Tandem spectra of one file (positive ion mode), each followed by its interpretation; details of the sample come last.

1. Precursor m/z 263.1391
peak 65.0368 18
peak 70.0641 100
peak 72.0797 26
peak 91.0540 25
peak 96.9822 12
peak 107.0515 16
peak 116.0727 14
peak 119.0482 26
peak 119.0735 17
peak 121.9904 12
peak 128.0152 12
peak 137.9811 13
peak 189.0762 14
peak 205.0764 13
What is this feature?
Tentative composition C14H19N2O3+. Possibly formed in the source. tR 9.0 min.

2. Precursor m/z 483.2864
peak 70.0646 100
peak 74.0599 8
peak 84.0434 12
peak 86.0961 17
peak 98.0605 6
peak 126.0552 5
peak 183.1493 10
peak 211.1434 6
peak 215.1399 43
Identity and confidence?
By mass alone: 98.0605 C5H8NO+, 86.0961 C5H12N+, 74.0599 C3H8NO+, 70.0646 C4H8N+. Possible markers: 86.0961 (leucine or isoleucine immonium), 70.0646 (proline immonium). tR 8.8 min.

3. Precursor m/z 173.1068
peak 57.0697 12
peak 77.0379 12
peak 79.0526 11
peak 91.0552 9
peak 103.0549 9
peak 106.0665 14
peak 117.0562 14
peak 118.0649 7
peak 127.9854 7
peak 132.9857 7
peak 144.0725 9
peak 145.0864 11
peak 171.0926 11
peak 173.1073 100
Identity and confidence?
Ion formula C11H13N2+; adduct and structure open. A better scan would help confirm this. tR 11.0 min.

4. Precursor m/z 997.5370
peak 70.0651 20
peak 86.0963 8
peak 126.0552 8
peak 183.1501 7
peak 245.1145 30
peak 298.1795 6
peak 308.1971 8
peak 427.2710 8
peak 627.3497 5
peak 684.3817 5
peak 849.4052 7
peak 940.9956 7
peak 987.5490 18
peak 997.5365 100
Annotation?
By mass alone: 126.0552 C6H8NO2+, 86.0963 C5H12N+, 70.0651 C4H8N+. Possible markers: 86.0963 (leucine or isoleucine immonium), 70.0651 (proline immonium). tR 10.9 min.

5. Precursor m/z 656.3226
peak 70.0644 100 C4H8N+
peak 72.0806 8 C4H10N+
peak 84.0436 12 C4H6NO+
peak 86.0957 10 C5H12N+
peak 110.0699 8
peak 157.0972 32 C7H13N2O2+
peak 185.0926 19 C8H13N2O3+
peak 227.1023 13 C10H15N2O4+
peak 244.1296 6 C10H18N3O4+
peak 317.1466 6 C12H21N4O6+
peak 411.1876 13
peak 524.2692 18
peak 569.2932 8 C25H41N6O9+ loss of C3H5NO2
peak 656.3220 32 precursor
Which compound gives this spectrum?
[M+H]+ of C28H45N7O11; a weak lead is CCC(C)C(NC(=O)C(CCC(=O)O)NC(=O)C1CCCN1C(=O)C1CCCN1C(=O)C(N)CO)C(=O)NC(CC(N)=O)C(=O)O or something close to it. tR 6.8 min.
Chance of each structure for C28H45N7O11 [M+H]+: CCC(C)C(NC(=O)C(CCC(=O)O)NC(=O)C1CCCN1C(=O)C1CCCN1C(=O)C(N)CO)C(=O)NC(CC(N)=O)C(=O)O (0.20); not listed (0.80)

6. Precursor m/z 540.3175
peak 70.0645 100 C4H8N+
peak 72.0807 20 C4H10N+
peak 84.0440 7 C4H6NO+
peak 98.0600 29 C5H8NO+
peak 116.0706 11 C5H10NO2+
peak 120.0808 42 C8H10N+
peak 167.1164 10
peak 169.1391 9
peak 171.1486 7 C9H19N2O+
peak 195.1123 15 C10H15N2O2+
peak 215.1432 8 C15H19O+
peak 229.1534 7
peak 245.1289 14 C14H17N2O2+
peak 342.1809 14 C19H24N3O3+
What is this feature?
Tentative composition C29H42N5O5+. tR 10.1 min.

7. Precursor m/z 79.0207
peak 46.9946 8 CH3S+ loss of CH4O
peak 48.9744 12 HOS+ loss of C2H6
peak 61.0104 22 C2H5S+ loss of H2O
peak 62.0177 17
peak 62.9892 16 CH3OS+ loss of CH4
peak 63.9971 100
peak 79.0203 49
What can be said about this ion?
Likely Dimethyl sulfoxide, C[S+](C)[O-] (C2H6OS, [M+H]+). tR 6.4 min.
Chance of each structure for C2H6OS [M+H]+: Dimethyl sulfoxide, C[S+](C)[O-] (0.78); not listed (0.22)

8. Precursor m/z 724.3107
peak 70.0644 100 C4H8N+
peak 74.0592 20 C3H8NO+
peak 120.0814 34 C8H10N+
peak 129.0663 12 C5H9N2O2+
peak 171.0770 16 C7H11N2O3+
peak 185.0928 11 C8H13N2O3+
peak 189.0868 14 C7H13N2O4+
peak 207.1133 13 C11H15N2O2+
peak 217.0812 20 C8H13N2O5+
peak 288.1196 12
peak 428.2146 26
peak 437.2028 38
peak 438.2054 12
peak 508.2398 13
Best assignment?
Likely formula C31H45N7O13 ([M+H]+, ion C31H46N7O13+). A better scan would help confirm this. tR 7.3 min.
Chance of each structure for C31H45N7O13 [M+H]+: CC(NC(=O)C(CC(=O)O)NC(=O)C(N)C(C)O)C(=O)N1CCCC1C(=O)NC(CO)C(=O)NC(Cc1ccccc1)C(=O)NC(CO)C(=O)O (in silico) (0.16); not listed (0.84)

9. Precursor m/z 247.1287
peak 46.0279 8 CH4NO+
peak 56.0481 9
peak 70.0279 21 C3H4NO+
peak 70.0648 21 C4H8N+
peak 74.0228 34 C2H4NO2+
peak 86.0960 100 C5H12N+
peak 87.0999 10
peak 104.0518 13
peak 116.0702 13 C5H10NO2+
peak 132.1019 21 C6H14NO2+
peak 155.1169 9
peak 181.0972 15 C9H13N2O2+ loss of CH6O3
peak 182.0997 10
peak 201.1244 9 C9H17N2O3+ loss of CH2O2
Annotation?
Tentative composition C10H19N2O5+. This ion alone may not settle the call. tR 5.5 min.

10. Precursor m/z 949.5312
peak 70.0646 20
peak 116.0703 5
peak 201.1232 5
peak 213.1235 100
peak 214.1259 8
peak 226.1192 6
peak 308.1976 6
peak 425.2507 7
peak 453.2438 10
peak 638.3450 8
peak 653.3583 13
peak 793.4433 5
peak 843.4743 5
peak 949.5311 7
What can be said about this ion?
By mass alone: 116.0703 C5H10NO2+, 70.0646 C4H8N+. Possible markers: 70.0646 (proline immonium). tR 9.9 min.

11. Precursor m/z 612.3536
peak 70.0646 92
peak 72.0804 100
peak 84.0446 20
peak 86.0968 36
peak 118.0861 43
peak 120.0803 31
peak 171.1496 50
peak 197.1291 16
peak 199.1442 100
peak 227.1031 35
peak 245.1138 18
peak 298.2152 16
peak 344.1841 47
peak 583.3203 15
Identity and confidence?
By mass alone: 171.1496 C9H19N2O+, 120.0803 C8H10N+, 118.0861 C5H12NO2+, 86.0968 C5H12N+, 84.0446 C4H6NO+, 72.0804 C4H10N+, 70.0646 C4H8N+. Possible markers: 120.0803 (phenylalanine immonium), 86.0968 (leucine or isoleucine immonium), 84.0446 (glutamate or glutamine fragment). tR 10.5 min.

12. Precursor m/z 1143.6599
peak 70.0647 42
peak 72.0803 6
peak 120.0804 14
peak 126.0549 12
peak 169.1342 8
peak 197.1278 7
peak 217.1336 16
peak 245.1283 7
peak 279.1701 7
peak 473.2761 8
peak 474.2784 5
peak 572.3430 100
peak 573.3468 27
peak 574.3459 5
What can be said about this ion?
By mass alone: 169.1342 C9H17N2O+, 126.0549 C6H8NO2+, 120.0804 C8H10N+, 72.0803 C4H10N+, 70.0647 C4H8N+. Possible markers: 70.0647 (proline immonium). tR 9.7 min.

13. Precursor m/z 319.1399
peak 67.0520 11
peak 81.0448 23 C4H5N2+
peak 108.0559 14 C5H6N3+
peak 118.0396 45 C6H4N3+
peak 119.0221 12
peak 135.0697 11
peak 146.0354 31 C7H4N3O+
peak 163.0619 21 C7H7N4O+
peak 176.0792 12
peak 190.1447 12
peak 231.1261 35 C14H17NO2+•
peak 277.1299 100 C13H17N4O3+ loss of C2H2O
peak 278.1465 12
peak 319.1404 51 precursor
What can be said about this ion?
Ion formula C15H19N4O4+; adduct and structure open. A better scan would help confirm this. tR 11.0 min.

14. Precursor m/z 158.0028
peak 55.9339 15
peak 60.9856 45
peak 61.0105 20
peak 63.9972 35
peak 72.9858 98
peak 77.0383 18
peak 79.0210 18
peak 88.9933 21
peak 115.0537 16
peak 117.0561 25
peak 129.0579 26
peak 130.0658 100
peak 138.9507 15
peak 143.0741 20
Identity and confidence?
Likely inorganic or metal-containing ion. A better scan would help confirm this. tR 4.9 min.

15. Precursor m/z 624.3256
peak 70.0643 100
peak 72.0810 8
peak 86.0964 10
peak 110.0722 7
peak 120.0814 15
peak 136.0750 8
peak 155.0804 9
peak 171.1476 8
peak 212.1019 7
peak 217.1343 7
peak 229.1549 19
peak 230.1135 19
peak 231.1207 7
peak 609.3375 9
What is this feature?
By mass alone: 120.0814 C8H10N+, 86.0964 C5H12N+, 72.0810 C4H10N+. Possible markers: 120.0814 (phenylalanine immonium). tR 10.2 min.

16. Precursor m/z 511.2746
peak 70.0644 100 C4H8N+
peak 72.0803 5 C4H10N+
peak 84.0437 5 C4H6NO+
peak 86.0964 8 C5H12N+
peak 116.0700 16 C5H10NO2+
peak 121.0884 5
peak 173.1277 4 C8H17N2O2+
peak 211.1458 5
peak 283.1306 14
peak 284.1329 5
What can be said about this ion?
Likely formula C24H38N4O8 ([M+H]+, ion C24H39N4O8+). A better scan would help confirm this. tR 10.3 min.

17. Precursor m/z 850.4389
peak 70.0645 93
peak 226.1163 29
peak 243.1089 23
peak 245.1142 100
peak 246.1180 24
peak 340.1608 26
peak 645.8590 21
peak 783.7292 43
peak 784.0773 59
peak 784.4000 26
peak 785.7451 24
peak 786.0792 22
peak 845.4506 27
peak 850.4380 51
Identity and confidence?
By mass alone: 70.0645 C4H8N+. Possible markers: 70.0645 (proline immonium). tR 10.9 min.

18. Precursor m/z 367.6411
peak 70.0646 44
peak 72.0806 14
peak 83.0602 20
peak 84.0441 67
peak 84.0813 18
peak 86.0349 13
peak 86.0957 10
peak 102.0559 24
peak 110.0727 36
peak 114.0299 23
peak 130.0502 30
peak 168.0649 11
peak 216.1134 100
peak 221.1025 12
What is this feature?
By mass alone: 130.0502 C5H8NO3+, 84.0813 C5H10N+, 84.0441 C4H6NO+, 83.0602 C4H7N2+, 72.0806 C4H10N+, 70.0646 C4H8N+. Possible markers: 84.0813 (lysine or pipecolate immonium), 84.0441 (glutamate or glutamine fragment), 70.0646 (proline immonium). tR 5.9 min.

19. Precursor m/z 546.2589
peak 70.0644 100 C4H8N+
peak 72.0804 17 C4H10N+
peak 84.0439 42 C4H6NO+
peak 86.0958 86 C5H12N+
peak 101.0713 14 C4H9N2O+
peak 102.0551 16 C4H8NO2+
peak 104.0528 33 C4H10NS+
peak 130.0646 14 C9H8N+
peak 159.0921 17 C10H11N2+
peak 170.0608 12 C11H8NO+
peak 181.0969 13 C9H13N2O2+
peak 209.0923 12 C10H13N2O3+
peak 217.1373 27 C10H21N2OS+
peak 340.1324 38 C15H22N3O4S+
Identity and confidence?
Likely formula C23H39N5O8S ([M+H]+, ion C23H40N5O8S+). tR 7.5 min.

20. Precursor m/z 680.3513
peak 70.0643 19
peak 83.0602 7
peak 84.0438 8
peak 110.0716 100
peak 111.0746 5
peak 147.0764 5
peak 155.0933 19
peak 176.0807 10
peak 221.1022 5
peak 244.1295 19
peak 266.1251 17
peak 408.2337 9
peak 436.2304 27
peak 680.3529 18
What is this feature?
By mass alone: 110.0716 C5H8N3+, 84.0438 C4H6NO+, 83.0602 C4H7N2+. Possible markers: 110.0716 (histidine immonium). tR 6.2 min.

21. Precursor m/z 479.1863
peak 70.0647 9 C4H8N+
peak 81.0330 8 C5H5O+
peak 84.0443 41 C4H6NO+
peak 96.0447 23 C5H6NO+
peak 97.0284 10 C5H5O2+
peak 98.0606 16 C5H8NO+
peak 120.0805 11 C8H10N+
peak 126.0554 28 C6H8NO2+
peak 138.0547 100 C7H8NO2+
peak 139.0588 17
peak 144.0662 27 C6H10NO3+
peak 168.0663 45 C8H10NO3+
peak 186.0757 44 C8H12NO4+
peak 204.0871 41 C8H14NO5+
Best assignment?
Likely (NAG)(NAM)-None, CC(=O)NC1C(OC2C(CO)OC(O)C(NC(C)=O)C2OC(C)C(=O)O)OC(CO)C(O)C1O or a close isomer (C19H32N2O13, [M+H-H2O]+). tR 5.4 min.
Chance of each structure: (NAG)(NAM)-None, CC(=O)NC1C(OC2C(CO)OC(O)C(NC(C)=O)C2OC(C)C(=O)O)OC(CO)C(O)C1O as [M+H-H2O]+ (0.45); (NAG)(anNAM)-None, CC(=O)NC1C(OC2C3COC(O3)C(NC(C)=O)C2OC(C)C(=O)O)OC(CO)C(O)C1O as [M+H]+ (0.07); beta-MurNAc-(1->4)-GlcpNAc, CC(=O)NC1C(O)OC(CO)C(OC2OC(CO)C(O)C(OC(C)C(=O)O)C2NC(C)=O)C1O as [M+H-H2O]+ (0.07); CC(=O)NC1C(OC(=O)C(C)OC2C(O)C(CO)OC(O)C2NC(C)=O)OC(CO)C(O)C1O as [M+H-H2O]+ (0.03); not listed (0.38)

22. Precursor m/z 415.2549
peak 70.0645 100 C4H8N+
peak 72.0802 29 C4H10N+
peak 86.0962 27 C5H12N+
peak 98.0599 5 C5H8NO+
peak 110.0719 7 C5H8N3+
peak 169.1333 16 C9H17N2O+
peak 183.1492 19 C10H19N2O+
peak 197.1282 20 C10H17N2O2+
peak 211.1441 25 C11H19N2O2+
peak 212.1466 4
peak 219.1339 6 C9H19N2O4+
peak 316.1871 18 C14H26N3O5+ loss of C5H9NO
Annotation?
Likely formula C19H34N4O6 ([M+H]+, ion C19H35N4O6+). tR 6.6 min.

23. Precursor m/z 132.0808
peak 51.0226 9 C4H3+ loss of C5H7N
peak 65.0366 12
peak 69.0701 13
peak 77.0397 9
peak 86.0960 87
peak 87.0998 12
peak 89.0382 40 C7H5+ loss of C2H5N
peak 90.0480 29
peak 91.0543 12
peak 93.0568 13 C6H7N+•
peak 115.0544 38 C9H7+ loss of NH3
peak 117.0572 91 C8H7N+•
peak 130.0647 13
peak 132.0806 100 precursor
Annotation?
Ion formula C9H10N+; adduct and structure open. A better scan would help confirm this. tR 6.1 min.

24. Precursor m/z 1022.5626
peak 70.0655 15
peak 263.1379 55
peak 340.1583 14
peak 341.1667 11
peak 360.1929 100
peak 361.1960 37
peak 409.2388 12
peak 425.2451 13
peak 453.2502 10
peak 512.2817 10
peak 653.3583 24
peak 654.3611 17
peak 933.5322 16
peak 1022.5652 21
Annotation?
By mass alone: 70.0655 C4H8N+. tR 10.8 min.

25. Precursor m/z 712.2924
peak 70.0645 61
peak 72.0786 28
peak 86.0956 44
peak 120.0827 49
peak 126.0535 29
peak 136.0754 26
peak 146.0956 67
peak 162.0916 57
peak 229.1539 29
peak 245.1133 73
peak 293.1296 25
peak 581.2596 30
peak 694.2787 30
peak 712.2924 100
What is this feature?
No confident match or formula. tR 10.3 min.

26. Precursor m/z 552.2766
peak 56.0485 7
peak 84.0448 6 C4H6NO+
peak 86.0960 12 C5H12N+
peak 110.0714 100 C5H8N3+
peak 111.0748 5
peak 128.0704 8 C6H10NO2+
peak 185.0922 9 C8H13N2O3+
peak 213.0872 7 C9H13N2O4+
peak 227.1144 30 C9H15N4O3+
peak 266.1251 5 C11H16N5O3+
peak 436.2298 5 C19H30N7O5+
peak 463.2287 7 C21H31N6O6+ loss of C3H7NO2
peak 534.2646 5
peak 552.2760 25 precursor
Best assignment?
Tentative composition C24H38N7O8+. A better scan would help confirm this. tR 6.5 min.

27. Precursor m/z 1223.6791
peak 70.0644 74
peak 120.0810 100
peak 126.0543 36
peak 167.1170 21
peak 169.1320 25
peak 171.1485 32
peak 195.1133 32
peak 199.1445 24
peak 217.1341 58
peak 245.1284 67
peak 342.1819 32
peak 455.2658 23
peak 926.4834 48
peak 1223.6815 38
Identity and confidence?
By mass alone: 120.0810 C8H10N+. Possible markers: 120.0810 (phenylalanine immonium). tR 10.5 min.

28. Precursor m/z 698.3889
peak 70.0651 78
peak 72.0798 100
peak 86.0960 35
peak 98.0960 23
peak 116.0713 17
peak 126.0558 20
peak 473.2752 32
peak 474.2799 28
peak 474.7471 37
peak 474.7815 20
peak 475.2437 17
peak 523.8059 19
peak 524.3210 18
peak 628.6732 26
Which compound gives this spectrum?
By mass alone: 116.0713 C5H10NO2+, 98.0960 C6H12N+, 86.0960 C5H12N+, 70.0651 C4H8N+. Possible markers: 86.0960 (leucine or isoleucine immonium), 70.0651 (proline immonium). tR 11.3 min.

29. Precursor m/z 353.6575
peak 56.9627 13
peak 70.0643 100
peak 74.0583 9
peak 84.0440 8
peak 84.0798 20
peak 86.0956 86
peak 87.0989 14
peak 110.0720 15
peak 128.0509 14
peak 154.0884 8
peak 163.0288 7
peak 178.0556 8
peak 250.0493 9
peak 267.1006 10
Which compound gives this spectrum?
By mass alone: 84.0440 C4H6NO+. tR 8.5 min.

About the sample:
Sample origin: Pseudomonas aeruginosa
Acquired on: timsTOF Pro
Study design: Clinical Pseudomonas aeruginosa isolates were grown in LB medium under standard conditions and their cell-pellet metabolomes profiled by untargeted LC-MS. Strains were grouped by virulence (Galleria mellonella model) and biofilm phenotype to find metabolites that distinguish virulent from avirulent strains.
Medium: LB medium
Material: bacterial cell pellet
Extract: methanol
Method: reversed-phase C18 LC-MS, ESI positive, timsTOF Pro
Time: grown to OD600 about 2
Strain: isolate ZG8510487
Study: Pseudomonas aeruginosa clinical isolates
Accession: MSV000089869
